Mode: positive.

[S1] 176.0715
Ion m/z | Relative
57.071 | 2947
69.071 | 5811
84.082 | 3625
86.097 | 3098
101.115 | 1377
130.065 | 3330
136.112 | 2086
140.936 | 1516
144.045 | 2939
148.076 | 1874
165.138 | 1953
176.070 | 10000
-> Precursor loses CH4O to 144.045, CH2O2 to 130.065. Fragments with one fitting formula: 130.065 C9H8N+. tR 501 s.

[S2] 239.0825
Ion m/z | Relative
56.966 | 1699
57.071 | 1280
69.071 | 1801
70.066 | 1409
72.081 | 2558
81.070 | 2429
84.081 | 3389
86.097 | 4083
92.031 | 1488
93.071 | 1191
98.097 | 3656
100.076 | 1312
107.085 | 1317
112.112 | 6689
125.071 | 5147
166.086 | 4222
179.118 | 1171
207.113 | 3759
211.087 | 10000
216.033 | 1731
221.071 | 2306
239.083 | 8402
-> Precursor loses H2O to 221.071, CO to 211.087. Fragments with one fitting formula: 107.085 C8H11+, 100.076 C5H10NO+, 93.071 C7H9+, 86.097 C5H12N+, 84.081 C5H10N+, 81.070 C6H9+, 72.081 C4H10N+, 70.066 C4H8N+, 69.071 C5H9+, 57.071 C4H9+. tR 513 s.

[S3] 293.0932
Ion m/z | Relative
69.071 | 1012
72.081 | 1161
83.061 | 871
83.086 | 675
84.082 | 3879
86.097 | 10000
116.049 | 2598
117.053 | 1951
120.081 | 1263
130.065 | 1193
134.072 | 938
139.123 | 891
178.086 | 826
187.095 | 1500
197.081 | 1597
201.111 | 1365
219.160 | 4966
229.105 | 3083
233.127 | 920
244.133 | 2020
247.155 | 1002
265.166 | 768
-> Fragments with one fitting formula: 134.072 C7H8N3+, 130.065 C9H8N+, 116.049 C8H6N+, 86.097 C5H12N+, 84.082 C5H10N+, 83.086 C6H11+, 83.061 C4H7N2+, 72.081 C4H10N+, 69.071 C5H9+. tR 498 s.

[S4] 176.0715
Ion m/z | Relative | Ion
56.966 | 1342 | 
69.071 | 5081 | 
86.097 | 3951 | 
86.947 | 1107 | 
118.065 | 2188 | C8H8N+ (C2H2O2 lost)
130.065 | 4973 | C9H8N+ (CH2O2 lost)
134.060 | 5845 | C8H8NO+ (C2H2O lost)
158.060 | 1989 | C10H8NO+ (H2O lost)
167.141 | 1387 | 
176.071 | 10000 | precursor
-> Likely formula C10H9NO2 ([M+H]+, ion C10H10NO2+). tR 497 s.

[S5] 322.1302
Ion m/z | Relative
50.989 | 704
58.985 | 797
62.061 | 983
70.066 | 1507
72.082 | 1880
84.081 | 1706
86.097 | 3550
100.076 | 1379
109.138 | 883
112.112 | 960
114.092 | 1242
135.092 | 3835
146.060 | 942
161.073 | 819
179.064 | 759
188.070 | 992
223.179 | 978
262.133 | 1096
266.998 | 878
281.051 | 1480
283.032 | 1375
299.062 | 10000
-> Fragments with one fitting formula: 135.092 C8H11N2+, 114.092 C6H12NO+, 112.112 C7H14N+, 100.076 C5H10NO+, 86.097 C5H12N+, 84.081 C5H10N+, 72.082 C4H10N+, 70.066 C4H8N+, 62.061 C2H8NO+. tR 498 s.

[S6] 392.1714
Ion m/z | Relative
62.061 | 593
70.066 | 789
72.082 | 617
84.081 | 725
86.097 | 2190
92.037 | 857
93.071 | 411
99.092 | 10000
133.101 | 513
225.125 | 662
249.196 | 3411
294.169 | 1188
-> Fragments with one fitting formula: 133.101 C10H13+, 99.092 C5H11N2+, 86.097 C5H12N+, 84.081 C5H10N+, 72.082 C4H10N+, 70.066 C4H8N+. tR 502 s.

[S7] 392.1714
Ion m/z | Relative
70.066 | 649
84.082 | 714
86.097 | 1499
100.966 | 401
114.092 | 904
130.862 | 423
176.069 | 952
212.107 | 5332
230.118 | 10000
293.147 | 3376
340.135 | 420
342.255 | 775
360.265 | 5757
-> Fragments with one fitting formula: 114.092 C6H12NO+, 86.097 C5H12N+, 84.082 C5H10N+. tR 510 s.

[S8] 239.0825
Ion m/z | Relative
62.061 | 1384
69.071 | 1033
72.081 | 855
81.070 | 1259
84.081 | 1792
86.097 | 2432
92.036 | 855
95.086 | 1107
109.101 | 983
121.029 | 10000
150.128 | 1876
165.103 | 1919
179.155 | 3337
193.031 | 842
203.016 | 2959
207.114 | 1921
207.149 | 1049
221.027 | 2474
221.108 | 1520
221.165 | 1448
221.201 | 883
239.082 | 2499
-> Fragments with one fitting formula: 165.103 C9H13N2O+, 109.101 C8H13+, 95.086 C7H11+, 86.097 C5H12N+, 84.081 C5H10N+, 81.070 C6H9+, 72.081 C4H10N+, 69.071 C5H9+, 62.061 C2H8NO+. tR 505 s.

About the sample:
Organism: Caenorhabditis elegans
Mass spectrometer: Q Exactive HF
Method: MS2 acquisition: prm
Genotype: wild type (N2)
Material: spent medium (exo-metabolome)
Title: Modular metabolite assembly in C. elegans depends on carboxylesterases and formation of lysosome-related organelles
Keywords: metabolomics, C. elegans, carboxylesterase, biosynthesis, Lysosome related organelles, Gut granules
